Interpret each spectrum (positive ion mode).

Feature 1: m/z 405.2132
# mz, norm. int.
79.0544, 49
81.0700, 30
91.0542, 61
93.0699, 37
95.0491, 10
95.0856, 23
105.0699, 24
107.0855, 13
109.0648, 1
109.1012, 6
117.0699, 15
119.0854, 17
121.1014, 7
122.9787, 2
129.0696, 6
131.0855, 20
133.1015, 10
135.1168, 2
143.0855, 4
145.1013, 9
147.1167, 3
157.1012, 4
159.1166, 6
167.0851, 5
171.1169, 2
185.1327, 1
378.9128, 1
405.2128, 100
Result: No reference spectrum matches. No formula scored well. By mass alone: 159.1166 C12H15+, 147.1167 C11H15+, 143.0855 C11H11+, 131.0855 C10H11+, 129.0696 C10H9+, 121.1014 C9H13+, 119.0854 C9H11+, 117.0699 C9H9+, 109.1012 C8H13+, 107.0855 C8H11+, 105.0699 C8H9+, 95.0856 C7H11+, 95.0491 C6H7O+, 93.0699 C7H9+, 91.0542 C7H7+, 81.0700 C6H9+, 79.0544 C6H7+. Often a marker: 91.0542 (benzyl or tropylium); isomers are possible. It comes off at 10.9 min.

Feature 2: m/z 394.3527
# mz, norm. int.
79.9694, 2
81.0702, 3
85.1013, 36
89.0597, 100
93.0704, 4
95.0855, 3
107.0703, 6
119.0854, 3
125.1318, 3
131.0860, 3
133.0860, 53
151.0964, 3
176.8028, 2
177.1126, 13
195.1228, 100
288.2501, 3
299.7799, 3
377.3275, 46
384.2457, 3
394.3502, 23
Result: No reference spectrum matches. No formula scored well. By mass alone: 107.0703 C4H11O3+, 89.0597 C4H9O2+, 85.1013 C6H13+. Often a marker: 89.0597 (polyethylene glycol unit); isomers are possible. It comes off at 10.9 min.

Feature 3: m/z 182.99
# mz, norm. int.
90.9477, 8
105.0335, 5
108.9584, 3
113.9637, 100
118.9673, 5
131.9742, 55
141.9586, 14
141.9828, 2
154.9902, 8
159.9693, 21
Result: Likely inorganic or metal-containing ion. It comes off at 10.9 min.

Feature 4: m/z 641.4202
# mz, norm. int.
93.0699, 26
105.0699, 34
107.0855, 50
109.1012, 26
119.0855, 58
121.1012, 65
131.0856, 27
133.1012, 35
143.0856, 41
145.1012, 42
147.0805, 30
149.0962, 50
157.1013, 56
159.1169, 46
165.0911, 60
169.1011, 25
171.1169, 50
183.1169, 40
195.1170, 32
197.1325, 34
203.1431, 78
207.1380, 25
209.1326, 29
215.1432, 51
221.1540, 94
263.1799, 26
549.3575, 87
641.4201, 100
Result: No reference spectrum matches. No formula scored well. By mass alone: 171.1169 C13H15+, 169.1011 C13H13+, 159.1169 C12H15+, 149.0962 C10H13O+, 143.0856 C11H11+, 131.0856 C10H11+, 121.1012 C9H13+, 119.0855 C9H11+, 109.1012 C8H13+, 107.0855 C8H11+, 105.0699 C8H9+, 93.0699 C7H9+. It comes off at 10.9 min.

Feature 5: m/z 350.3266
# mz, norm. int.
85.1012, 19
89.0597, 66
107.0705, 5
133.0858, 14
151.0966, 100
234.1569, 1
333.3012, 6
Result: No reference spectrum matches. No formula scored well. By mass alone: 151.0966 C6H15O4+, 107.0705 C4H11O3+, 89.0597 C4H9O2+, 85.1012 C6H13+. Often a marker: 89.0597 (polyethylene glycol unit); isomers are possible. It comes off at 11.0 min.

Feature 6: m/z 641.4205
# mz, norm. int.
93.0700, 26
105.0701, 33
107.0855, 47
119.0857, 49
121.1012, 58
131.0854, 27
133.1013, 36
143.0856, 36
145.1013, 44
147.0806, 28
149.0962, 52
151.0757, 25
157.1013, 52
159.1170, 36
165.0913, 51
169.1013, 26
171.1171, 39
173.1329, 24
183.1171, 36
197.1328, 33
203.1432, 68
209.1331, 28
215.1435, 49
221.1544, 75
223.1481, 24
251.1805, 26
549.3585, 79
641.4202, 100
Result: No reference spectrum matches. No formula scored well. By mass alone: 173.1329 C13H17+, 171.1171 C13H15+, 169.1013 C13H13+, 165.0913 C10H13O2+, 159.1170 C12H15+, 151.0757 C9H11O2+, 149.0962 C10H13O+, 143.0856 C11H11+, 131.0854 C10H11+, 121.1012 C9H13+, 119.0857 C9H11+, 107.0855 C8H11+, 105.0701 C8H9+, 93.0700 C7H9+. It comes off at 11.0 min.

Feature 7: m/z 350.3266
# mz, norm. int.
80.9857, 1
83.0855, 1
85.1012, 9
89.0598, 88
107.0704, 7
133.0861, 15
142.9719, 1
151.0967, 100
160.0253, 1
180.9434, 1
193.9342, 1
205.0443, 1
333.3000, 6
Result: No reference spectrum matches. No formula scored well. By mass alone: 151.0967 C6H15O4+, 107.0704 C4H11O3+, 89.0598 C4H9O2+, 85.1012 C6H13+. Often a marker: 89.0598 (polyethylene glycol unit); isomers are possible. It comes off at 11.1 min.

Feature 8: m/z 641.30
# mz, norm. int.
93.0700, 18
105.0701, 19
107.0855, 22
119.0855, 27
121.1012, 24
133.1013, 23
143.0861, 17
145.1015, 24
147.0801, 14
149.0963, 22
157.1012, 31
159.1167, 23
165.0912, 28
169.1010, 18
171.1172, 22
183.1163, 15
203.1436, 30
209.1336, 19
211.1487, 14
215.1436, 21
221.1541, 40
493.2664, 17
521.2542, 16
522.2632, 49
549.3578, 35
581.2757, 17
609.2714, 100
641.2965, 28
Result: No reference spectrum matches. No formula scored well. By mass alone: 171.1172 C13H15+, 169.1010 C13H13+, 165.0912 C10H13O2+, 159.1167 C12H15+, 149.0963 C10H13O+, 143.0861 C11H11+, 121.1012 C9H13+, 119.0855 C9H11+, 107.0855 C8H11+, 105.0701 C8H9+, 93.0700 C7H9+. It comes off at 11.1 min.

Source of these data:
Source given for the study: environmental samples
Mass spectrometer: Q Exactive
Material: seawater dissolved organic matter
Extract: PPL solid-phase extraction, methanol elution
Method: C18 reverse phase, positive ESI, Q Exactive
Latitude and longitude as deposited: 34.85 N, 121.41 W
Data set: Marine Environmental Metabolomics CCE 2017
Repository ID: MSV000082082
